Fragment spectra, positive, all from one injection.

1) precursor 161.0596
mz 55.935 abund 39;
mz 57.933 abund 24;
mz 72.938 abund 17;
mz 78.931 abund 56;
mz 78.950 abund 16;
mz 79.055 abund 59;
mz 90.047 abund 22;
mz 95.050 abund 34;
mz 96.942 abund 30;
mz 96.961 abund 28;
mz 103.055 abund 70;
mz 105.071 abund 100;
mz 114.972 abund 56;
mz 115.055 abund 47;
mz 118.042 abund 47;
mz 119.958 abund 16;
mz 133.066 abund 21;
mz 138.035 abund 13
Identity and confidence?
Composition C10H9O2+; not identified further. This scan alone may not settle the call. Eluted at 4.5 min.

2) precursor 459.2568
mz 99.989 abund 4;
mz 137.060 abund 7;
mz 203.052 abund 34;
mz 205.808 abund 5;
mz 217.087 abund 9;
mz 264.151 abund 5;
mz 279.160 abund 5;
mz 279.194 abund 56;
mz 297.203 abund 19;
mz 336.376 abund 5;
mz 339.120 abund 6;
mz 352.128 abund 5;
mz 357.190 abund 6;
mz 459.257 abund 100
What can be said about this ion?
Ion C21H40NaO9+, likely [M+Na]+ of C21H40O9; structure open. Eluted at 4.9 min.

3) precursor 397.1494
mz 69.034 abund 6 [C4H5O+];
mz 81.034 abund 11 [C5H5O+];
mz 81.070 abund 4;
mz 85.029 abund 21 [C4H5O2+];
mz 91.054 abund 100 [C7H7+];
mz 99.044 abund 12 [C5H7O2+];
mz 103.039 abund 13 [C4H7O3+];
mz 105.070 abund 4 [C8H9+];
mz 109.029 abund 13 [C6H5O2+];
mz 127.039 abund 18 [C6H7O3+];
mz 137.061 abund 5;
mz 159.117 abund 4;
mz 273.113 abund 3
Annotation?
Composition C19H25O9+; not identified further. Eluted at 5.0 min.
Possible structures (probability): CC(O)(CC(=O)O)CC(=O)OCC1OC(OCc2ccccc2)C(O)C(O)C1O as [M+H-H2O]+: 30%; CC(=O)OCC1OC(OCc2ccccc2)C(O)C(OC(C)=O)C1OC(C)=O as [M+H]+: 12%; none of these: 58%

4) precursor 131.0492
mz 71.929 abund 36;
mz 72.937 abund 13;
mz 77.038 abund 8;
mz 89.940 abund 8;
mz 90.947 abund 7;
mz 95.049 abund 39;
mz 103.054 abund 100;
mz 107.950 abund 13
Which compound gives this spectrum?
Composition C9H7O+; not identified further. Eluted at 5.1 min.

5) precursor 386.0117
mz 105.070 abund 23 [C8H9+];
mz 133.065 abund 51 [C9H9O+];
mz 134.073 abund 9;
mz 149.060 abund 57;
mz 161.060 abund 100;
mz 162.068 abund 13;
mz 164.084 abund 10;
mz 167.071 abund 8 [C9H11O3+];
mz 201.056 abund 33;
mz 202.059 abund 30;
mz 218.002 abund 7;
mz 218.976 abund 11 [C12H5Cl2+];
mz 224.986 abund 12 [C11H7Cl2O+];
mz 233.998 abund 8;
mz 239.002 abund 18 [C12H9Cl2O+];
mz 266.996 abund 9 [C13H9Cl2O2+];
mz 280.995 abund 7;
mz 282.019 abund 7
Identity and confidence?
Ion formula probably C17H15Cl3NO3+. Eluted at 5.3 min.

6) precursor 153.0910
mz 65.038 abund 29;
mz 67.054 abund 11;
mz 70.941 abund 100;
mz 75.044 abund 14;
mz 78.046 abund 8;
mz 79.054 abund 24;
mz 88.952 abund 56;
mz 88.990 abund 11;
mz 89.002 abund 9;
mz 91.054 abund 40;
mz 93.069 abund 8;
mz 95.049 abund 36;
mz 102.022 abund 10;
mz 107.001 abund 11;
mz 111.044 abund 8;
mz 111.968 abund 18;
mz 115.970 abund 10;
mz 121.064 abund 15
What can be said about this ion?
Composition C9H13O2+; not identified further. Much of the strong signal is not assigned to this ion. Eluted at 5.5 min.

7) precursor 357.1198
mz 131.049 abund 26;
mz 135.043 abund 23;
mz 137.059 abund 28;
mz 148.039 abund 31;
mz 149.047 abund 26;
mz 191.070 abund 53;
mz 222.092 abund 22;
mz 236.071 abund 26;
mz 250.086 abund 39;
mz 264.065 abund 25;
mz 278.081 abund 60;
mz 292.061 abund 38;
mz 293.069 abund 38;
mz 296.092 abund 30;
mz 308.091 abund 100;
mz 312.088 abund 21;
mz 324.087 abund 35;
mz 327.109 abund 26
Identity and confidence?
Neutral losses: CH2O to 327.109. Eluted at 5.5 min.

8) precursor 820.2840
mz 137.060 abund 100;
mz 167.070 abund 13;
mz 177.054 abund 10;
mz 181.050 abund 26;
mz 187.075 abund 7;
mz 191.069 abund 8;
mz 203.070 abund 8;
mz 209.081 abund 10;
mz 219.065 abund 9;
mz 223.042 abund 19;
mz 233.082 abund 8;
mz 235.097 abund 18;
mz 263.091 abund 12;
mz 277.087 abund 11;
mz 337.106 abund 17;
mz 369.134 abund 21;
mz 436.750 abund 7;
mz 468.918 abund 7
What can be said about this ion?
Small ions: 167.070 C9H11O3+, 137.060 C8H9O2+. Eluted at 5.8 min.

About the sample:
Sample origin: Piper nigrum
Study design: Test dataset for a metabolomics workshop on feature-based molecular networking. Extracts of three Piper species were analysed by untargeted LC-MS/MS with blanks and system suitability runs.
Method: Orbitrap ID-X, LC-MS/MS
Title: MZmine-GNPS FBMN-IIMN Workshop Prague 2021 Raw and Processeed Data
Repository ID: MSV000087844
